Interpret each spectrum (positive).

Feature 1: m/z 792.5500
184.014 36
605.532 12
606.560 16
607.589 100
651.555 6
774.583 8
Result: Tentative composition C45H79NO8P+. This scan alone may not settle the call. Eluted at 2065 s.

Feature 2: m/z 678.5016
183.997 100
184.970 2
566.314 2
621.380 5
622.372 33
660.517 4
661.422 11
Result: Composition C36H73NO8P+; not identified further. This scan alone may not settle the call. Much of the strong signal is not assigned to this ion. Eluted at 2149 s.

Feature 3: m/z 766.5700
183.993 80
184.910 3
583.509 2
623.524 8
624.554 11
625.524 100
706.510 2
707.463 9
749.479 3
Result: Tentative composition C44H81NO7P+. Eluted at 2221 s.

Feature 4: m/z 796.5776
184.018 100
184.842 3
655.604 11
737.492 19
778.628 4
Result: Tentative composition C45H83NO8P+. This scan alone may not settle the call. Much of the strong signal is not assigned to this ion. Eluted at 2398 s.

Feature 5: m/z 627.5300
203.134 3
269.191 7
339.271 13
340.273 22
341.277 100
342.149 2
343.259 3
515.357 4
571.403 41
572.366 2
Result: Tentative composition C41H71O4+. This scan alone may not settle the call. Much of the strong signal is not assigned to this ion. Eluted at 2399 s.

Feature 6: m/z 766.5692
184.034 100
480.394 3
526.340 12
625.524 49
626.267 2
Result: Tentative composition C44H81NO7P+. Much of the strong signal is not assigned to this ion. Eluted at 2473 s.

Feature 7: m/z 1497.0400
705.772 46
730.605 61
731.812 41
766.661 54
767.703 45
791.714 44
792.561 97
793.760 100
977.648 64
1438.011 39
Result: Tentative composition C83H152NO17P2+. Much of the strong signal is not assigned to this ion. Eluted at 2484 s.

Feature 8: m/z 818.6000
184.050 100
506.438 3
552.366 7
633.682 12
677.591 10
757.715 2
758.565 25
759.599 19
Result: Probably PC O-40:7, C48H84NO7P, as [M+H]+. This scan alone may not settle the call. Eluted at 2549 s.
Assigned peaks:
- 759.599 C47H84O5P+ (CHNO2 lost)

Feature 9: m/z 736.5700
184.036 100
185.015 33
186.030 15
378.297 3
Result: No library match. Tentative formulas, best first: C40H82NO8S+ 0.16. Eluted at 2625 s.

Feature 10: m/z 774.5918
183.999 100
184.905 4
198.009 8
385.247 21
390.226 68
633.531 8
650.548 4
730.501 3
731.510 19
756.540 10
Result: Tentative composition C43H85NO8P+. This scan alone may not settle the call. Eluted at 2659 s.
Assigned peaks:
- 183.999 C3H7NO6P+
- 385.247 C21H38O4P+
- 633.531 C40H74O3P+

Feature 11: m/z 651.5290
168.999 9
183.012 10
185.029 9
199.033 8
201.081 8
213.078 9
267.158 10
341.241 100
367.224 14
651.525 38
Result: Composition C43H71O4+; not identified further. This scan alone may not settle the call. Much of the strong signal is not assigned to this ion. Eluted at 2686 s.

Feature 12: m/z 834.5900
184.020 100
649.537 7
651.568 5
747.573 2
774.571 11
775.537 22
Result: Tentative composition C48H85NO8P+. Eluted at 2741 s.

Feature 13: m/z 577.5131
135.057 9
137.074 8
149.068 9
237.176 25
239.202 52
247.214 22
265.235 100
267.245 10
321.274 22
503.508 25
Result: Tentative composition C37H69O4+. This scan alone may not settle the call. Eluted at 2747 s.

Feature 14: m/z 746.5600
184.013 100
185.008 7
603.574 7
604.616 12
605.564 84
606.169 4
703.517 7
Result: Tentative composition C41H81NO8P+. This scan alone may not settle the call. Eluted at 2762 s.

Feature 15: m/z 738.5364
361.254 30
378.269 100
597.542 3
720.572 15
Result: Tentative composition C42H77NO7P+. This scan alone may not settle the call. Eluted at 2808 s.

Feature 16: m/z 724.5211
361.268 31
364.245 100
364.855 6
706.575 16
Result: Tentative composition C41H75NO7P+. Likely class: Glycerophospholipids. This scan alone may not settle the call. Eluted at 2824 s.
Assigned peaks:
- 364.245 C21H34NO4+

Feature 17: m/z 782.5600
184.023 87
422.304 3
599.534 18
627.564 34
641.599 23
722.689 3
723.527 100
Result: Tentatively the lipid PC 36:4 (C44H80NO8P, [M+H]+). This scan alone may not settle the call. Eluted at 2904 s.
Assigned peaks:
- 184.023 C7H6NO5+
- 599.534 C40H71O3+
- 627.564 C42H75O3+
- 723.527 C42H76O7P+ (C2H5NO lost)

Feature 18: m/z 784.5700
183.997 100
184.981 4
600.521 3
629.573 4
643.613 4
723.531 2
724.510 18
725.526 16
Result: Tentative composition C44H81NO8P+. The selected precursor is its M+2 isotope peak. Eluted at 2912 s.

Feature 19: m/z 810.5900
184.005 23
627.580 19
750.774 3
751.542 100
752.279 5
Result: Tentative composition C46H85NO8P+. Much of the strong signal is not assigned to this ion. Eluted at 2996 s.

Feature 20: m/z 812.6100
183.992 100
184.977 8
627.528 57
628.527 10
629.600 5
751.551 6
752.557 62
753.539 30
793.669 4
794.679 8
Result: Likely formula C46H86NO8P ([M+H]+, ion C46H87NO8P+). Eluted at 3017 s.
Assigned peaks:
- 627.528 C41H71O4+
- 628.527 C40H70NO4+
- 753.539 C43H78O8P+ (C3H9N lost)

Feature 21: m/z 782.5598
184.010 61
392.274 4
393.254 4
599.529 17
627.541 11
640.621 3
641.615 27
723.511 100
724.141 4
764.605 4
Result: Tentatively the lipid PE 37:1 (C42H82NO8P, [M+Na]+). Eluted at 3099 s.

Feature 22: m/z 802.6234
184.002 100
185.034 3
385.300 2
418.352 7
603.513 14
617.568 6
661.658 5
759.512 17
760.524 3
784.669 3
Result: Tentative composition C45H89NO8P+. Eluted at 3102 s.

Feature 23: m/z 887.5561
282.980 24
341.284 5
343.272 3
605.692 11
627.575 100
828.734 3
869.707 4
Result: Composition C45H85NaO13P+; not identified further. This scan alone may not settle the call. Eluted at 3117 s.

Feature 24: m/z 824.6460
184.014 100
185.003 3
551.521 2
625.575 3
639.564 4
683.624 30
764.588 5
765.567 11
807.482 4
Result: Tentative composition C48H91NO7P+. This scan alone may not settle the call. Eluted at 3174 s.
Assigned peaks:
- 184.014 C7H7NO3P+
- 764.588 C45H83NO6P+ (C3H8O lost)

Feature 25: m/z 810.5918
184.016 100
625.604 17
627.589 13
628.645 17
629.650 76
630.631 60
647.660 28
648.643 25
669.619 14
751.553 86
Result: Tentative composition C46H85NO8P+. This scan alone may not settle the call. Eluted at 3193 s.

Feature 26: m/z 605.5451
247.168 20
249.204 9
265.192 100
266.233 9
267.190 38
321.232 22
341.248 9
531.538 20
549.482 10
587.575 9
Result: Likely formula C39H74O5 ([M+H-H2O]+, ion C39H73O4+). Eluted at 3200 s.
Assigned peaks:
- 247.168 C16H23O2+
- 249.204 C13H29O4+
- 265.192 C20H25+
- 549.482 C35H65O4+ (C4H8 lost)

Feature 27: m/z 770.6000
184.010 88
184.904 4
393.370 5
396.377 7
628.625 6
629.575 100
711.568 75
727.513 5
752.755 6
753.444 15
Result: Tentative composition C44H85NO7P+. Eluted at 3207 s.

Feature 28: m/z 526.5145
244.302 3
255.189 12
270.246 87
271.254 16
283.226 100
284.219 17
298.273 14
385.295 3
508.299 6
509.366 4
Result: Composition C33H68NO3+; not identified further. This scan alone may not settle the call. Eluted at 3215 s.

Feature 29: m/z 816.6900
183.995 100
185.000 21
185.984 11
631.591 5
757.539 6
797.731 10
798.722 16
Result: Tentative composition C51H92NO6+. The selected precursor is its M+2 isotope peak. Eluted at 3216 s.

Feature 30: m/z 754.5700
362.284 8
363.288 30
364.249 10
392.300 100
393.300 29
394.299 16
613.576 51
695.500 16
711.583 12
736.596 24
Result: Tentative composition C43H81NO7P+. Eluted at 3249 s.

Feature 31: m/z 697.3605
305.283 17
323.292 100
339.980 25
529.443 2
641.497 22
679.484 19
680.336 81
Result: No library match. Tentative formulas, best first: C39H51F2N2O7+ 0.17. Precursor loses NH3 to 680.336. Eluted at 3256 s.

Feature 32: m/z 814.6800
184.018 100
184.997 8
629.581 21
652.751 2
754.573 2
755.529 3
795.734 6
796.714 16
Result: Tentative composition C47H94N2O6P+. The selected precursor is its M+1 isotope peak. Eluted at 3328 s.

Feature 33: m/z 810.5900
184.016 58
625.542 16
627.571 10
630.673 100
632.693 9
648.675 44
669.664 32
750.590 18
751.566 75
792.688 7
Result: Tentative composition C46H85NO8P+. This scan alone may not settle the call. Eluted at 3354 s.

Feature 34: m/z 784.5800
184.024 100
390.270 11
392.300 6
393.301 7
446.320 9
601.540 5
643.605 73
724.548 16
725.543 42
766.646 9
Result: Tentative composition C44H83NO8P+. This scan alone may not settle the call. Eluted at 3356 s.

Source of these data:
Source: Homo sapiens
Mass spectrometer: LTQ Orbitrap Velos
Preparation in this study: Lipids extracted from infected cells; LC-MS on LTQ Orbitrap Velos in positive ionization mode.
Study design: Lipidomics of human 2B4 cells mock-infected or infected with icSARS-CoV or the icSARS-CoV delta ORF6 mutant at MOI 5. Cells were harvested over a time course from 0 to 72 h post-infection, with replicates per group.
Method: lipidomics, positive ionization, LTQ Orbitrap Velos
Dose: MOI 5
Time: 0 h post-infection
Strain: 2B4
Treatment: mock infection
Material: cells
Title: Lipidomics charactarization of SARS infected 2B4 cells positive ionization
